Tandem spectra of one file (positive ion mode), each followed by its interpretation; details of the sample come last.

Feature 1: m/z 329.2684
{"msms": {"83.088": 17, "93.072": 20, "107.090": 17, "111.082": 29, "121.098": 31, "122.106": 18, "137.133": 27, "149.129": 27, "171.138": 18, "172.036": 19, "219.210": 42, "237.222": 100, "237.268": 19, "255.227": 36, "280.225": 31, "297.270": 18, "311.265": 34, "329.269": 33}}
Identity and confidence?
Best ion formula, uncertain: C19H37O4+. Much of the strong signal is not assigned to this ion. Observed at 7.0 min.

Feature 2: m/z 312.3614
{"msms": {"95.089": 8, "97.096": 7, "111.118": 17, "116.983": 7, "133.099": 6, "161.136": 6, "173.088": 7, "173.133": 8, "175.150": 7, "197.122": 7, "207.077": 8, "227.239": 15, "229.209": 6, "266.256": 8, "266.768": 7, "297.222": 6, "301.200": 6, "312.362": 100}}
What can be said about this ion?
Best ion formula, uncertain: C21H46N+. Observed at 7.1 min.

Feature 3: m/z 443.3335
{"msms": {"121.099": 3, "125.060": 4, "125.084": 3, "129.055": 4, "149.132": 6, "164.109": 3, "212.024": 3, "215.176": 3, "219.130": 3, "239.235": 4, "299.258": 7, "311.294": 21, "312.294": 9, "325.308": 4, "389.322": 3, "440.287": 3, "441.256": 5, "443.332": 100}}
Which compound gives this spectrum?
The ion is C23H48NaO6+. Another ion of the same compound would help confirm this. Observed at 7.1 min.

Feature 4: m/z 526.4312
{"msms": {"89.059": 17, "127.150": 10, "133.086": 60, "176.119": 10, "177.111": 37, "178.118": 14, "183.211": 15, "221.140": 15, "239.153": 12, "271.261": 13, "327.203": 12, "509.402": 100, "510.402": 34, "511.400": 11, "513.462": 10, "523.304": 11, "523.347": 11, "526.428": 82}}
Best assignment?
Best ion formula, uncertain: C27H60NO8+. This spectrum alone may not be enough to confirm it. Confidence 0.63. Observed at 7.2 min.
Peak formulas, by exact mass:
526.428 = precursor
509.402 = C27H57O8+ (NH3 lost)
271.261 = C17H35O2+
183.211 = C13H27+

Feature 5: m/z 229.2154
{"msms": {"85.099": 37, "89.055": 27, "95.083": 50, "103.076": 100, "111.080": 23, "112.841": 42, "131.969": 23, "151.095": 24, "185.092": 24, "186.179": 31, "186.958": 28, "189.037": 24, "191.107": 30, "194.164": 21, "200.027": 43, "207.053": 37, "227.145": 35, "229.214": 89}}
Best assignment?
C14H29O2+; most likely C14H28O2 as [M+H]+. No structure assigned. Much of the strong signal is not assigned to this ion. Observed at 7.2 min.

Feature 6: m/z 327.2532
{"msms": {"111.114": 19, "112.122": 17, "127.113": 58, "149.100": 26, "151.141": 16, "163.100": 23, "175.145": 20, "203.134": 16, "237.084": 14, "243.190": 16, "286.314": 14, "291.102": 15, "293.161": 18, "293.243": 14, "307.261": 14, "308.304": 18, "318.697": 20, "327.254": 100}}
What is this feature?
The ion is C19H35O4+. A better scan would help confirm this. Much of the strong signal is not assigned to this ion. Observed at 7.2 min.

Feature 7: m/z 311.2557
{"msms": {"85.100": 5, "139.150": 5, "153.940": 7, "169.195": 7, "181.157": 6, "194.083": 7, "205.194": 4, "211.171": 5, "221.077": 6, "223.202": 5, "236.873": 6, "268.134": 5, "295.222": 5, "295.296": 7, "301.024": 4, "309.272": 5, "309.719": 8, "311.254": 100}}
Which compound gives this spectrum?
Best ion formula, uncertain: C17H36NaO3+. Another ion of the same compound would help confirm this. Observed at 7.2 min.

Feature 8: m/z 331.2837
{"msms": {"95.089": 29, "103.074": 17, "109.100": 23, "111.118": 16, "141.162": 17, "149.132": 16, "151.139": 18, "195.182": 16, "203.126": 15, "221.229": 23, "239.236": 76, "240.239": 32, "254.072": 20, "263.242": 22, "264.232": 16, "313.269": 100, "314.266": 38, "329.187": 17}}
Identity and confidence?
The ion is C19H39O4+. Much of the strong signal is not assigned to this ion. Observed at 7.3 min.

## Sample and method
Organism: Homo sapiens
Acquired on: maXis
Study design: Forensic study of skin chemistry from swabs of volunteers' hands (fingers and palm) and of their personal objects such as phones, keys and wallets. Samples come from many healthy volunteers, analysed by LC-MS/MS.
Sample: method: C18 reverse phase, ESI positive, maXis Impact HD; material: skin swab, palm; clinical group: healthy; extract: ethanol-water (1:1)
Project: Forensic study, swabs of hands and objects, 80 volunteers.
